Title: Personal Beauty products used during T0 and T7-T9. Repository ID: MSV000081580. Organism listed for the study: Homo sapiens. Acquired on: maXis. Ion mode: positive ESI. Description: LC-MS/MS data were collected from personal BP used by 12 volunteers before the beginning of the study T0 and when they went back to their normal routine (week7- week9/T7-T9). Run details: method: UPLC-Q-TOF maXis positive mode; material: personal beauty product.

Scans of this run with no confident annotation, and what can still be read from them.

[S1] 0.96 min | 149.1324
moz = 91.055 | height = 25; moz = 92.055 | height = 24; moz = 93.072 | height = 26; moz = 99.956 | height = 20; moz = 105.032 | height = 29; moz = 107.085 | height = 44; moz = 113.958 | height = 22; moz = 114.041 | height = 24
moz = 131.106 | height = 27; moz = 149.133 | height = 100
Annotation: Best ion formula, uncertain: C11H17+.

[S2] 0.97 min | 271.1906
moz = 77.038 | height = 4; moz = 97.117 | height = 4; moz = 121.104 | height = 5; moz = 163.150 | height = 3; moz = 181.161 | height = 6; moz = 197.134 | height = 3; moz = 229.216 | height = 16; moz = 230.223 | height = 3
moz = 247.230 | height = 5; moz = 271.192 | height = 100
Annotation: Best ion formula, uncertain: C15H27O4+. Another ion of the same compound would help confirm this.

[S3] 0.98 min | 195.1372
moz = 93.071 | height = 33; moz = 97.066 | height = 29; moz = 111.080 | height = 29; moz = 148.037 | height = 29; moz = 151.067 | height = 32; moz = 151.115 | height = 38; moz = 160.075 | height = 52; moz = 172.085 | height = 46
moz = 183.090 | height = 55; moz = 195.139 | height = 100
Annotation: Best ion formula, uncertain: C12H19O2+. A better scan would help confirm this. Some main peaks are unassigned, so the spectrum may be mixed.

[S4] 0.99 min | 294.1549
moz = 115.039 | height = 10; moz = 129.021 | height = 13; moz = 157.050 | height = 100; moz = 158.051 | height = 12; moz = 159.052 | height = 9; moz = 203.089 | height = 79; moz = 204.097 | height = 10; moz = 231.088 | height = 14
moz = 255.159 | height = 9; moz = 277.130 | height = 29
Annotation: [M+NH4]+ of C12H20O7; a weak lead is Triethyl citrate, CCOC(=O)CC(O)(CC(=O)OCC)C(=O)OCC or something close to it. Estimated probability 0.61.
Chance of each structure for C12H20O7 [M+NH4]+: Triethyl citrate, CCOC(=O)CC(O)(CC(=O)OCC)C(=O)OCC (21%) | CCOC(=O)C1OC(C)(OCC)OC1C(=O)OCC (12%) | CCOC(=O)C(O)C1CCC(C(O)C(=O)OCC)O1 (8%) | triethyl 1-hydroxypropane-1,2,3-tricarboxylate, CCOC(=O)CC(C(=O)OCC)C(O)C(=O)OCC (7%) | diethyl 3-hydroxy-3-(2-methoxyacetyl)pentanedioate, CCOC(=O)CC(O)(CC(=O)OCC)C(=O)COC (5%) | other (47%)
Fragment ions: 277.130: C12H21O7+ loss of NH3 | 203.089: C9H15O5+ loss of C3H9NO2 | 157.050: C7H9O4+ | 115.039: C5H7O3+

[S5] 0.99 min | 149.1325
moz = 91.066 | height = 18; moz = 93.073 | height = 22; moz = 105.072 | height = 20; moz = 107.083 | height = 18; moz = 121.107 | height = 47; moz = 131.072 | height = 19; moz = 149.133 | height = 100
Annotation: Best ion formula, uncertain: C11H17+. A better scan would help confirm this. Some main peaks are unassigned, so the spectrum may be mixed.

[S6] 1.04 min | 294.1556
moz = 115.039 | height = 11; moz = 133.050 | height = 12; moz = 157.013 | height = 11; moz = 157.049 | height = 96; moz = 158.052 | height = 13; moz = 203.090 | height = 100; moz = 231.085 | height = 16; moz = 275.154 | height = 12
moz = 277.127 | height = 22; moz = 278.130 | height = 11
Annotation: [M+NH4]+ of C12H20O7; a weak lead is Triethyl citrate, CCOC(=O)CC(O)(CC(=O)OCC)C(=O)OCC or something close to it. Estimated probability 0.62.
Chance of each structure for C12H20O7 [M+NH4]+: Triethyl citrate, CCOC(=O)CC(O)(CC(=O)OCC)C(=O)OCC (22%) | CCOC(=O)C1OC(C)(OCC)OC1C(=O)OCC (12%) | CCOC(=O)C(O)C1CCC(C(O)C(=O)OCC)O1 (8%) | triethyl 1-hydroxypropane-1,2,3-tricarboxylate, CCOC(=O)CC(C(=O)OCC)C(O)C(=O)OCC (7%) | diethyl 3-hydroxy-3-(2-methoxyacetyl)pentanedioate, CCOC(=O)CC(O)(CC(=O)OCC)C(=O)COC (5%) | other (46%)
Fragment ions: 277.127: C12H21O7+ loss of NH3 | 231.085: C10H15O6+ loss of C2H9NO | 203.090: C9H15O5+ loss of C3H9NO2 | 157.049: C7H9O4+ | 157.013: C6H5O5+ | 133.050: C5H9O4+ | 115.039: C5H7O3+

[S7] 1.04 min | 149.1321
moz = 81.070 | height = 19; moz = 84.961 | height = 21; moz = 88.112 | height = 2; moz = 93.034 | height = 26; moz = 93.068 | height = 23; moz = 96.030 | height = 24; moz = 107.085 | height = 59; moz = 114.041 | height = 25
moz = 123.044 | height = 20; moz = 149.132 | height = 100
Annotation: Best ion formula, uncertain: C11H17+.

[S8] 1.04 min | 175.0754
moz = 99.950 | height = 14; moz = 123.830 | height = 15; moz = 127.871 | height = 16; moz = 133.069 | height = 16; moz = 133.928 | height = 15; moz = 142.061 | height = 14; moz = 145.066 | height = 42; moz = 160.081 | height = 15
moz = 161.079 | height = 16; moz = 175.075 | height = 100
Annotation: Best ion formula, uncertain: C11H11O2+. Some main peaks are unassigned, so the spectrum may be mixed.

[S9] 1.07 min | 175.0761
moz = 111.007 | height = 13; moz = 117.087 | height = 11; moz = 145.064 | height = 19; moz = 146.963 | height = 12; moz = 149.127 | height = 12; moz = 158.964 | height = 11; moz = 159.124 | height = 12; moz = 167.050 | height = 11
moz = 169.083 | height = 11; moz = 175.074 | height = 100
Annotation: Losses from the precursor: CH2O to 145.064. No confident formula. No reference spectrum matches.

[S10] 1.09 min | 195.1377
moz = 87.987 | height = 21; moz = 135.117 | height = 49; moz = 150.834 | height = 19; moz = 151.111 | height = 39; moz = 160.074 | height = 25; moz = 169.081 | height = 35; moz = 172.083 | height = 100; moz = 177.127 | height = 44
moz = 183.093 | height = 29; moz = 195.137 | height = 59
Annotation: Best ion formula, uncertain: C12H19O2+. Some main peaks are unassigned, so the spectrum may be mixed.

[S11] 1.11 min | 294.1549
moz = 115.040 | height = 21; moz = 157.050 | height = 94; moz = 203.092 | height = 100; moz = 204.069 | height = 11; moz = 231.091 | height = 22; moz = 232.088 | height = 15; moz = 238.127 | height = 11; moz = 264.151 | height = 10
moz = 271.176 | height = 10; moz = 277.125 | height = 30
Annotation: Tentatively Triethyl citrate, CCOC(=O)CC(O)(CC(=O)OCC)C(=O)OCC (C12H20O7, [M+NH4]+). Estimated probability 0.56.
Chance of each structure for C12H20O7 [M+NH4]+: Triethyl citrate, CCOC(=O)CC(O)(CC(=O)OCC)C(=O)OCC (56%) | other (44%)
Fragment ions: 238.127: C9H20NO6+ loss of C3H4O | 203.092: C9H15O5+ loss of C3H9NO2 | 157.050: C7H9O4+ | 115.040: C5H7O3+

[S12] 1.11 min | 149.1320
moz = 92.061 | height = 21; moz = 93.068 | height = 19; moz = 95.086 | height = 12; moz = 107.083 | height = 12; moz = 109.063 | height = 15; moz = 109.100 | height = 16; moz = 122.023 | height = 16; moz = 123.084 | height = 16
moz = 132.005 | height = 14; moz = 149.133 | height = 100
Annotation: Best ion formula, uncertain: C11H17+.

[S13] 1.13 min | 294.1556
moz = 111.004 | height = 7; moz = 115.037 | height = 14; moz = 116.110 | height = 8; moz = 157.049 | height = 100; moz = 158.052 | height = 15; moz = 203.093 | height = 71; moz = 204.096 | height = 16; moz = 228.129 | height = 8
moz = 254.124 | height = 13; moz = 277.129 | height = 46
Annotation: Tentatively Triethyl citrate, CCOC(=O)CC(O)(CC(=O)OCC)C(=O)OCC (C12H20O7, [M+NH4]+). A better scan would help confirm this. Estimated probability 0.53.
Chance of each structure for C12H20O7 [M+NH4]+: Triethyl citrate, CCOC(=O)CC(O)(CC(=O)OCC)C(=O)OCC (53%) | triethyl 1-hydroxypropane-1,2,3-tricarboxylate, CCOC(=O)CC(C(=O)OCC)C(O)C(=O)OCC (3%) | other (44%)
Fragment ions: 277.129: C12H21O7+ loss of NH3 | 254.124: C9H20NO7+ loss of C3H4 | 203.093: C9H15O5+ loss of C3H9NO2 | 157.049: C7H9O4+

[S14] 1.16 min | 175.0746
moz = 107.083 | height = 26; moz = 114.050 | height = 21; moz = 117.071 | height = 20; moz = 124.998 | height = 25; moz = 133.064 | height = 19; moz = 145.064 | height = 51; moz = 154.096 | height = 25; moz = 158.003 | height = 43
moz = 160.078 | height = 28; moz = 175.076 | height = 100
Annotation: Losses from the precursor: CH2O to 145.064, C2H2O to 133.064. Small ions: 117.071 C9H9+. No confident formula. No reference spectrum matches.

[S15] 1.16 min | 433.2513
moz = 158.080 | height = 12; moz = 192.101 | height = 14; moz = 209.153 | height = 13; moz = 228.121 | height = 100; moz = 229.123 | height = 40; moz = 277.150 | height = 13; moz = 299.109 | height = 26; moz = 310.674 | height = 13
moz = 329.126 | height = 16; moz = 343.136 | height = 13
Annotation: Best ion formula, uncertain: C18H38N2NaO8+. Another ion of the same compound would help confirm this. Estimated probability 0.56.
Fragment ions: 158.080: C7H12NO3+

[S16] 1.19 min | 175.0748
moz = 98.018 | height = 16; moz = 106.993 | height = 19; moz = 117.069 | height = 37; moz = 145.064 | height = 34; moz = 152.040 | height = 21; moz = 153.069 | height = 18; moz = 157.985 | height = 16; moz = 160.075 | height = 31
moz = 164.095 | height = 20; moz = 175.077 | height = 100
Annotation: Losses from the precursor: CH2O to 145.064. No confident formula. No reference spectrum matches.

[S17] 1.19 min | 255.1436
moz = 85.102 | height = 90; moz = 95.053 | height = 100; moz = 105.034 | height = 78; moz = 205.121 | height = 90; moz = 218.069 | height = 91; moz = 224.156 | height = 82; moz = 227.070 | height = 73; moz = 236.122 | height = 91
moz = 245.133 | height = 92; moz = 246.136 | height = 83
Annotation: Small ions: 85.102 C6H13+. No confident formula. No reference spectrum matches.

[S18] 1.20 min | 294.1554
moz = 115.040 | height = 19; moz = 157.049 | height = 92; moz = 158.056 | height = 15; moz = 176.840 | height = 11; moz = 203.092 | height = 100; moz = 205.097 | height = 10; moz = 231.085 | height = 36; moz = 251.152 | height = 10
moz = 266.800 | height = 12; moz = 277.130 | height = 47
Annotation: [M+NH4]+ of C12H20O7; a weak lead is Triethyl citrate, CCOC(=O)CC(O)(CC(=O)OCC)C(=O)OCC or something close to it. Estimated probability 0.61.
Chance of each structure for C12H20O7 [M+NH4]+: Triethyl citrate, CCOC(=O)CC(O)(CC(=O)OCC)C(=O)OCC (21%) | CCOC(=O)C1OC(C)(OCC)OC1C(=O)OCC (12%) | CCOC(=O)C(O)C1CCC(C(O)C(=O)OCC)O1 (8%) | triethyl 1-hydroxypropane-1,2,3-tricarboxylate, CCOC(=O)CC(C(=O)OCC)C(O)C(=O)OCC (7%) | diethyl 3-hydroxy-3-(2-methoxyacetyl)pentanedioate, CCOC(=O)CC(O)(CC(=O)OCC)C(=O)COC (5%) | other (47%)
Fragment ions: 277.130: C12H21O7+ loss of NH3 | 231.085: C10H15O6+ loss of C2H9NO | 203.092: C9H15O5+ loss of C3H9NO2 | 157.049: C7H9O4+ | 115.040: C5H7O3+

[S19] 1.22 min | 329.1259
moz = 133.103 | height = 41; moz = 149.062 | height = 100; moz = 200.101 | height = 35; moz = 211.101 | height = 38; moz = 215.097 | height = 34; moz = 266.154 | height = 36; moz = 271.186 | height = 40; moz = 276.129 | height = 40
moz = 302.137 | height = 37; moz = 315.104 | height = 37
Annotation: Losses from the precursor: C6H12O6 to 149.062. No confident formula. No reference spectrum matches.

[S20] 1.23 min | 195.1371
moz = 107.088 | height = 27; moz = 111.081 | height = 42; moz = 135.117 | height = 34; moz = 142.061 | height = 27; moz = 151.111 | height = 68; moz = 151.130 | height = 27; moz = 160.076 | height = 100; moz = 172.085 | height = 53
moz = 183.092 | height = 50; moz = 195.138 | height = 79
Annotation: Best ion formula, uncertain: C12H19O2+. A better scan would help confirm this. Some main peaks are unassigned, so the spectrum may be mixed.

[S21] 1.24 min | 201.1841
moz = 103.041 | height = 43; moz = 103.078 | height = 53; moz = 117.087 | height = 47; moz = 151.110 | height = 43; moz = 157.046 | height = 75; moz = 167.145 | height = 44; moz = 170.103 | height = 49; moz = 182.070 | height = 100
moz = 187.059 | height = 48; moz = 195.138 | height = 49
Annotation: Best ion formula, uncertain: C12H25O2+. A better scan would help confirm this. Some main peaks are unassigned, so the spectrum may be mixed.

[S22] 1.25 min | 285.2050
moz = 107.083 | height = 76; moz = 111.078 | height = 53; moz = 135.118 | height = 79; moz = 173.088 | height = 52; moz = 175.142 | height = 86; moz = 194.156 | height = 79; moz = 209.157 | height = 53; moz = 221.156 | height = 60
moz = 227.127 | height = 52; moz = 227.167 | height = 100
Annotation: Small ions: 135.118 C10H15+. No confident formula. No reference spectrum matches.

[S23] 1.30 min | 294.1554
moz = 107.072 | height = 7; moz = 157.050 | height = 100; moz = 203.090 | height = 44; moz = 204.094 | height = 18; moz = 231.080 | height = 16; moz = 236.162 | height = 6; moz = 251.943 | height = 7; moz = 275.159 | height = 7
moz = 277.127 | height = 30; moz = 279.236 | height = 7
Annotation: Tentatively Triethyl citrate, CCOC(=O)CC(O)(CC(=O)OCC)C(=O)OCC (C12H20O7, [M+NH4]+). Class: Carboxylic acids and derivatives. Estimated probability 0.57.
Chance of each structure for C12H20O7 [M+NH4]+: Triethyl citrate, CCOC(=O)CC(O)(CC(=O)OCC)C(=O)OCC (57%) | triethyl 1-hydroxypropane-1,2,3-tricarboxylate, CCOC(=O)CC(C(=O)OCC)C(O)C(=O)OCC (3%) | other (40%)
Fragment ions: 277.127: C12H21O7+ loss of NH3 | 203.090: C9H15O5+ loss of C3H9NO2 | 157.050: C7H9O4+ | 107.072: C4H11O3+

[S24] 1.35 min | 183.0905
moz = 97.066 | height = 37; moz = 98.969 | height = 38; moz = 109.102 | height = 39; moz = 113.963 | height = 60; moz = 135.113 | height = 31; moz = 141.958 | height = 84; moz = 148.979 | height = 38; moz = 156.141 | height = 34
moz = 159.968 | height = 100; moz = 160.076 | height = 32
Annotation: Small ions: 109.102 C8H13+. No confident formula. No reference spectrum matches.

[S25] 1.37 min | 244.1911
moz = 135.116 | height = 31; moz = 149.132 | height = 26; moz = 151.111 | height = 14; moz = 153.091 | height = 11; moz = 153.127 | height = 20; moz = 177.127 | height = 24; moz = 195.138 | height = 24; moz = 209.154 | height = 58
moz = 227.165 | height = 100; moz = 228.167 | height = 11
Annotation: Likely Methyl dihydrojasmonate, CCCCCC1C(=O)CCC1CC(=O)OC or a close isomer (C13H22O3, [M+NH4]+). Estimated probability 0.88.
Chance of each structure for C13H22O3 [M+NH4]+: Methyl dihydrojasmonate, CCCCCC1C(=O)CCC1CC(=O)OC (36%) | methyl 2-(3-oxo-1-pentylcyclopentyl)acetate, CCCCCC1(CC(=O)OC)CCC(=O)C1 (4%) | methyl 2-(5-tert-butyl-2-oxocyclohexyl)acetate, COC(=O)CC1CC(C(C)(C)C)CCC1=O (3%) | methyl (3S)-3-[(1S)-2-oxocyclopentyl]heptanoate, CCCCC(CC(=O)OC)C1CCCC1=O (3%) | other (54%)
Fragment ions: 227.165: C13H23O3+ loss of NH3 | 209.154: C13H21O2+ loss of H2O + NH3 | 195.138: C12H19O2+ loss of CH7NO | 177.127: C12H17O+ loss of CH9NO2 | 153.127: C10H17O+ loss of C3H9NO2 | 151.111: C10H15O+ loss of C3H11NO2 | 149.132: C11H17+ loss of C2H9NO3 | 135.116: C10H15+

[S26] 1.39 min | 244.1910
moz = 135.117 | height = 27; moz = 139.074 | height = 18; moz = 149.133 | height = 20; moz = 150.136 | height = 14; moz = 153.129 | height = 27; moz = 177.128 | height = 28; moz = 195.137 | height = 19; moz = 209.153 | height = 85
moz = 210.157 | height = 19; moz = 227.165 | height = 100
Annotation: Likely Methyl dihydrojasmonate, CCCCCC1C(=O)CCC1CC(=O)OC or a close isomer (C13H22O3, [M+NH4]+). Estimated probability 0.87.
Chance of each structure for C13H22O3 [M+NH4]+: Methyl dihydrojasmonate, CCCCCC1C(=O)CCC1CC(=O)OC (35%) | methyl 2-(3-oxo-1-pentylcyclopentyl)acetate, CCCCCC1(CC(=O)OC)CCC(=O)C1 (4%) | methyl 2-(5-tert-butyl-2-oxocyclohexyl)acetate, COC(=O)CC1CC(C(C)(C)C)CCC1=O (3%) | methyl (3S)-3-[(1S)-2-oxocyclopentyl]heptanoate, CCCCC(CC(=O)OC)C1CCCC1=O (3%) | other (55%)
Fragment ions: 227.165: C13H23O3+ loss of NH3 | 209.153: C13H21O2+ loss of H2O + NH3 | 195.137: C12H19O2+ loss of CH7NO | 177.128: C12H17O+ loss of CH9NO2 | 149.133: C11H17+ loss of C2H9NO3 | 135.117: C10H15+

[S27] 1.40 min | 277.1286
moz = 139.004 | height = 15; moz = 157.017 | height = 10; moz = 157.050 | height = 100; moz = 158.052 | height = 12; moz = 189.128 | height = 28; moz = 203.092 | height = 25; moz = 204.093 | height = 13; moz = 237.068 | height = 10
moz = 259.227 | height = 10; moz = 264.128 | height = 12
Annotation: Tentatively Triethyl citrate, CCOC(=O)CC(O)(CC(=O)OCC)C(=O)OCC (C12H20O7, [M+H]+). Estimated probability 0.62.
Chance of each structure for C12H20O7 [M+H]+: Triethyl citrate, CCOC(=O)CC(O)(CC(=O)OCC)C(=O)OCC (62%) | triethyl 1-hydroxypropane-1,2,3-tricarboxylate, CCOC(=O)CC(C(=O)OCC)C(O)C(=O)OCC (4%) | other (34%)
Fragment ions: 203.092: C9H15O5+ loss of C3H6O2 | 157.050: C7H9O4+

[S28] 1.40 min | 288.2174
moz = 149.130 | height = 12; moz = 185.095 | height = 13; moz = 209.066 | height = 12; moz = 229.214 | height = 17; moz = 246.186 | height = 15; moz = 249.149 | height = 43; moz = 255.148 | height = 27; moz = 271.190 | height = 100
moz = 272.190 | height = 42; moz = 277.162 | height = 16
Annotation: Best ion formula, uncertain: C15H30NO4+. Some main peaks are unassigned, so the spectrum may be mixed.

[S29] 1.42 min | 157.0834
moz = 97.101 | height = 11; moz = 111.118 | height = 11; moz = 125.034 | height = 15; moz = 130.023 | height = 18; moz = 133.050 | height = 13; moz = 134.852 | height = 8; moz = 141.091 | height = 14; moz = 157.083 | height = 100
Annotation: Best ion formula, uncertain: C6H14NaO3+. Another ion of the same compound would help confirm this.

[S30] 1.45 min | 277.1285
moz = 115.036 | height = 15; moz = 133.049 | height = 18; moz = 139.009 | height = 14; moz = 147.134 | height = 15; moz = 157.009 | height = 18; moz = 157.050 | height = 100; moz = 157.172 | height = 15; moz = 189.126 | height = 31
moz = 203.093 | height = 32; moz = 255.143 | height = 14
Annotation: Tentatively Triethyl citrate, CCOC(=O)CC(O)(CC(=O)OCC)C(=O)OCC (C12H20O7, [M+H]+). Some main peaks are unassigned, so the spectrum may be mixed.

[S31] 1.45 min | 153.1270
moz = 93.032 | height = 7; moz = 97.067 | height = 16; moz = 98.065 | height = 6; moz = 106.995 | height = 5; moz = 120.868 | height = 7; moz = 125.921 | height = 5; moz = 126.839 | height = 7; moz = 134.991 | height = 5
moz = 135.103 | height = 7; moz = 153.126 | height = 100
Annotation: Best ion formula, uncertain: C10H17O+. A better scan would help confirm this.

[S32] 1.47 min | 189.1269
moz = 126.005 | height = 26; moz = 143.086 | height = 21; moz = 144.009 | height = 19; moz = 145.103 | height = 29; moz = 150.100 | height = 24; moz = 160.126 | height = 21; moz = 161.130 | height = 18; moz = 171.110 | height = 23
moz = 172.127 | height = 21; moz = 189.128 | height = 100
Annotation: Best ion formula, uncertain: C13H17O+. A better scan would help confirm this. Some main peaks are unassigned, so the spectrum may be mixed.

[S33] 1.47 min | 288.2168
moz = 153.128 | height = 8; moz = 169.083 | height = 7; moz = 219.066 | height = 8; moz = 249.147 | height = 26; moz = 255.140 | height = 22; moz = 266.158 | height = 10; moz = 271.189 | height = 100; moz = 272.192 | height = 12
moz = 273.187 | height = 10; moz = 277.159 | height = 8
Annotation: Best ion formula, uncertain: C15H30NO4+. Estimated probability 0.66.
Chance of each structure for C15H26O4 [M+NH4]+: Ethylene brassylate, O=C1CCCCCCCCCCCC(=O)OCCO1 (11%) | other (89%)
Fragment ions: 271.189: C15H27O4+ loss of NH3 | 153.128: C10H17O+

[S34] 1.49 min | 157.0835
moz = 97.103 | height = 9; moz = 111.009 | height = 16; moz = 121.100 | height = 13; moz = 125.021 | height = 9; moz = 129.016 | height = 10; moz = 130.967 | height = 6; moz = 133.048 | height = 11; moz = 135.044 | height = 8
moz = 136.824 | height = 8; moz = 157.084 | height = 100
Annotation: Composition C6H14NaO3+; not identified further. Another ion of the same compound would help confirm this.
